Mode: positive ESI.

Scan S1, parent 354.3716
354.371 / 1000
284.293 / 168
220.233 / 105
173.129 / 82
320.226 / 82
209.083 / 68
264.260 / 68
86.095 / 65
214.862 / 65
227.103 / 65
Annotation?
Best ion formula, uncertain: C23H48NO+. This scan alone may not settle the call. Eluted at 12.1 min.

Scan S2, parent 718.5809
556.531 / 1000 [C34H70NO4+]
554.511 / 560 [C34H68NO4+]
538.515 / 438 [C34H68NO3+]
536.503 / 333 [C34H66NO3+]
557.524 / 304 [C38H69O2+]
282.280 / 238 [C18H36NO+]
539.523 / 221 [C38H67O+]
520.501 / 213
718.571 / 197
300.288 / 193 [C18H38NO2+]
Identity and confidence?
C40H80NO9+; most likely C40H79NO9 as [M+H]+. No structure assigned. Eluted at 12.1 min.

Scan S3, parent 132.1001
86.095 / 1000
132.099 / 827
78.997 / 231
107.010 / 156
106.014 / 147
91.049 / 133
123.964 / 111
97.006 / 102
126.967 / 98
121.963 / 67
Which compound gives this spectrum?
Losses from the precursor: CH2O2 to 86.095. Small ions: 86.095 C5H12N+. Possible markers: 86.095 (leucine or isoleucine immonium). Eluted at 12.2 min.

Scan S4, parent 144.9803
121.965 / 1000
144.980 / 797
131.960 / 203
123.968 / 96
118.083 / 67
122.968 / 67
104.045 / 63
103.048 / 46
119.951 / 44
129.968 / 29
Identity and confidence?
Reads as inorganic or metal-containing ion. Eluted at 12.3 min.

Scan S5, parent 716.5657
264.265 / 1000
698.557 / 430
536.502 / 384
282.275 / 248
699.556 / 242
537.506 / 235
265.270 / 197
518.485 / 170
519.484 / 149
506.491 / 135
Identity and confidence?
Composition C40H78NO9+; not identified further. Much of the strong signal is not assigned to this ion. Eluted at 12.3 min.

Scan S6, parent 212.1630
130.085 / 1000 [C6H12NO2+ (C6H10 lost)]
212.163 / 307 [C12H22NO2+ precursor]
101.057 / 213
169.070 / 107
Identity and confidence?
C12H22NO2+; most likely C12H21NO2 as [M+H]+. No structure assigned. This scan alone may not settle the call. Eluted at 12.4 min.

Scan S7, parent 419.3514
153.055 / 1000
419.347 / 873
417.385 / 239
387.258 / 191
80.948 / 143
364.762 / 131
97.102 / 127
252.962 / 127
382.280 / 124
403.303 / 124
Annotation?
Best ion formula, uncertain: C27H47O3+. Eluted at 12.5 min.

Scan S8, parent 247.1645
124.086 / 1000 [C6H10N3+]
247.168 / 269 [C12H19N6+ precursor]
163.101 / 120
160.096 / 101
205.001 / 101
213.879 / 92
217.886 / 79
125.088 / 76
162.034 / 70
148.089 / 60
Best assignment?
Best ion formula, uncertain: C12H19N6+. This scan alone may not settle the call. Eluted at 12.5 min.

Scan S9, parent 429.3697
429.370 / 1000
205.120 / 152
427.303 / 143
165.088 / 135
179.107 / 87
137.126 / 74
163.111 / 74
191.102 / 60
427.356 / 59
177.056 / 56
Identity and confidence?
Composition C29H49O2+; not identified further. This scan alone may not settle the call. Eluted at 12.7 min.

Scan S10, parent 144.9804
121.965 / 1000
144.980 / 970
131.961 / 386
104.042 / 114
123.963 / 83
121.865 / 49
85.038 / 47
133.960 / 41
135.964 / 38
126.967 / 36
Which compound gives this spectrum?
Reads as inorganic or metal-containing ion. Eluted at 12.8 min.

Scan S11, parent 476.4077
431.350 / 1000 [C28H47O3+ (C2H7N lost)]
167.067 / 533
432.358 / 200
151.072 / 88
95.085 / 73 [C7H11+]
413.344 / 62 [C28H45O2+ (C2H9NO lost)]
474.288 / 60
284.815 / 59
430.183 / 56
153.019 / 50
What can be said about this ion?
Best ion formula, uncertain: C30H54NO3+. This scan alone may not settle the call. Eluted at 12.8 min.

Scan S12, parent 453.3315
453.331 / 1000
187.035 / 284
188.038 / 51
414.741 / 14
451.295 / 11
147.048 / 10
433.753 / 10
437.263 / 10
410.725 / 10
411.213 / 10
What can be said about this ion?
Best ion formula, uncertain: C30H45O3+. This scan alone may not settle the call. Eluted at 12.9 min.

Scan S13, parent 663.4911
663.490 / 1000 [C36H72O8P+ precursor]
523.467 / 375
524.472 / 192
334.229 / 65
576.466 / 53
607.387 / 50
93.069 / 39 [C7H9+]
175.138 / 39
203.182 / 38
555.509 / 38
Which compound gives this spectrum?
C36H72O8P+; most likely C36H71O8P as [M+H]+. No structure assigned. This scan alone may not settle the call. Eluted at 12.9 min.
Chance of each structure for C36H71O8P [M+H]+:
- 25% CCCCCCCCCCCCCCC(=O)OCC(COP(=O)(O)OCCC)OC(=O)CCCCCCCCCCCCCC
- 24% CCCCCCCCCCCCCCCC(=O)OCC(COP(=O)(O)OCCC)OC(=O)CCCCCCCCCCCCC
- 51% not listed

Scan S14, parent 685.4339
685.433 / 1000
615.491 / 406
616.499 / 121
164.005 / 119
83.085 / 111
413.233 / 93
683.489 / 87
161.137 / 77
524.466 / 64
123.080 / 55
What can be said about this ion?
Small ions: 83.085 C6H11+. Eluted at 12.9 min.

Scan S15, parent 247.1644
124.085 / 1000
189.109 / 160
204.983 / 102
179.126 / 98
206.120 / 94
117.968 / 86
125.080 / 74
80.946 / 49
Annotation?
Best ion formula, uncertain: C12H19N6+. This scan alone may not settle the call. Much of the strong signal is not assigned to this ion. Eluted at 13.1 min.

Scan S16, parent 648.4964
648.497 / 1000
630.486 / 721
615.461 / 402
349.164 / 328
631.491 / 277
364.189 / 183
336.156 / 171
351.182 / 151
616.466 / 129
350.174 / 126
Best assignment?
Losses from the precursor: H2O to 630.486. Tentative formulas, best first: C37H66N3O6+ 0.21. Eluted at 13.1 min.

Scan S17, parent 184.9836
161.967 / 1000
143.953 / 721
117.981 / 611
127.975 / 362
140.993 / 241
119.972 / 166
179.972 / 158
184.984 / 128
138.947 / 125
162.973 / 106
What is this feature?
Reads as inorganic or metal-containing ion. Eluted at 13.2 min.

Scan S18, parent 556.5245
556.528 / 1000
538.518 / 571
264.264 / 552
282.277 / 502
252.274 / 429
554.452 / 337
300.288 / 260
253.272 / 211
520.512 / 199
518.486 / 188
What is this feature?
Best ion formula, uncertain: C34H70NO4+. This scan alone may not settle the call. Much of the strong signal is not assigned to this ion. Eluted at 13.3 min.

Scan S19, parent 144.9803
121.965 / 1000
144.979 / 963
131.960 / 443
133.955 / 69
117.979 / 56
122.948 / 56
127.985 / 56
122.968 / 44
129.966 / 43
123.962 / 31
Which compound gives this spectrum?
Reads as inorganic or metal-containing ion. Eluted at 13.3 min.

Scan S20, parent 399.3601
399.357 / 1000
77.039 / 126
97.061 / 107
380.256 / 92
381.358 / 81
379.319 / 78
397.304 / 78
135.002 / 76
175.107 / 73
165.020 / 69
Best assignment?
Best ion formula, uncertain: C28H47O+. This scan alone may not settle the call. Eluted at 13.3 min.

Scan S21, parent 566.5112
566.514 / 1000 [C35H68NO4+ precursor]
548.502 / 676 [C35H66NO3+ (H2O lost)]
549.501 / 335
278.280 / 205
296.292 / 191 [C19H38NO+]
530.479 / 115
253.208 / 97
282.281 / 96 [C18H36NO+]
211.204 / 86 [C14H27O+]
310.307 / 76 [C20H40NO+]
Best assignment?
Tentatively the lipid Cer 35:2;O3 (C35H67NO4, [M+H]+). Eluted at 13.4 min.

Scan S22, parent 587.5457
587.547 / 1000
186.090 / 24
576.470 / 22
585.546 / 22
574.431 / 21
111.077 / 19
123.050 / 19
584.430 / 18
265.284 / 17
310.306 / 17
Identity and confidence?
Composition C36H72N2NaO2+; not identified further. This ion alone may not settle the call. Eluted at 13.4 min.

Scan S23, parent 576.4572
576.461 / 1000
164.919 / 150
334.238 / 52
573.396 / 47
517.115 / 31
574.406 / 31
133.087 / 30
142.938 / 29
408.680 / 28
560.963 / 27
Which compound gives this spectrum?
Best ion formula, uncertain: C33H63NNaO5+. This ion alone may not settle the call. Eluted at 13.5 min.

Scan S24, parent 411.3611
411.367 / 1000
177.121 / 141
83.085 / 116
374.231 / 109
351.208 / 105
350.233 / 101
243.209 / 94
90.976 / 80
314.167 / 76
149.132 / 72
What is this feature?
Composition C29H47O+; not identified further. This scan alone may not settle the call. Eluted at 13.5 min.

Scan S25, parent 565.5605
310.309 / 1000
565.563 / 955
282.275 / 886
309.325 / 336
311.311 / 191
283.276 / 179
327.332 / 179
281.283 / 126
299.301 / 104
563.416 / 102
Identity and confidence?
Composition C36H73N2O2+; not identified further. This scan alone may not settle the call. Eluted at 13.5 min.

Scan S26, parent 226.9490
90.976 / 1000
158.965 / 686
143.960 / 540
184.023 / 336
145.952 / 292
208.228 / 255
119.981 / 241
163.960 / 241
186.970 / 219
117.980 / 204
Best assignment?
Reads as inorganic or metal-containing ion. This scan alone may not settle the call. Eluted at 13.5 min.

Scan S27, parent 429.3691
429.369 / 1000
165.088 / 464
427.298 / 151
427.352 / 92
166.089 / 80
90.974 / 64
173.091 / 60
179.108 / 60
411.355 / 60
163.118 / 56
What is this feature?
Composition C29H49O2+; not identified further. This scan alone may not settle the call. Eluted at 13.6 min.

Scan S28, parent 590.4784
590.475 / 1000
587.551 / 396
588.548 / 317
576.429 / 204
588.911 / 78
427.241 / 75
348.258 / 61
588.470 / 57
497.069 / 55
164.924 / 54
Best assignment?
Best ion formula, uncertain: C34H65NNaO5+. This scan alone may not settle the call. Eluted at 13.7 min.

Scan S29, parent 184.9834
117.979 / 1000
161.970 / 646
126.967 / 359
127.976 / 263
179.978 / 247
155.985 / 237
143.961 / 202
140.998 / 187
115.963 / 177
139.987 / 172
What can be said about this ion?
Reads as inorganic or metal-containing ion. Eluted at 13.7 min.

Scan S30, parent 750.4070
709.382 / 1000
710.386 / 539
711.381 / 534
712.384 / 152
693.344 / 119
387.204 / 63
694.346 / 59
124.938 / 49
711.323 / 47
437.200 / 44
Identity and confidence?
Tentative formulas, best first: C39H60NO13+ 0.23. Eluted at 13.8 min.

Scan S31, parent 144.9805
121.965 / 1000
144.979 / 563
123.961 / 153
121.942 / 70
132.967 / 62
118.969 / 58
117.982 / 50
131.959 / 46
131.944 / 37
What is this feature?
Reads as inorganic or metal-containing ion. Eluted at 13.9 min.

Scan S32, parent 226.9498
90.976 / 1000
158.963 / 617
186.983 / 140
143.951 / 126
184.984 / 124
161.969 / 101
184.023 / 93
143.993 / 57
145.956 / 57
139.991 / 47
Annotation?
Reads as inorganic or metal-containing ion. Eluted at 14.0 min.

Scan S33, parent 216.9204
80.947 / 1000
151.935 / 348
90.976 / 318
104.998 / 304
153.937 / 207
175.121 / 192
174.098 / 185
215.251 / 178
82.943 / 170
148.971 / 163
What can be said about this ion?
Likely salt cluster ion: C2O2ClF3Na3+. This scan alone may not settle the call. Eluted at 14.2 min.

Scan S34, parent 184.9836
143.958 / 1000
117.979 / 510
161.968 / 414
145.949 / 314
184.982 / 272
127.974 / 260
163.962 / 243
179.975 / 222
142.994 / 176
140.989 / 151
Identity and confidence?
Reads as inorganic or metal-containing ion. This scan alone may not settle the call. Eluted at 14.2 min.

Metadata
Source: Mus musculus
Instrument: maXis
Genotype: wild type
Strain: C57Bl/6
Material: feces
Health: NASH,lean, adenomas
Extract: ethanol-water (9:1)
Treatment: normal chow diet
Method: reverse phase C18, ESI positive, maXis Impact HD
Antibiotics: none
Time: 11 months
Study: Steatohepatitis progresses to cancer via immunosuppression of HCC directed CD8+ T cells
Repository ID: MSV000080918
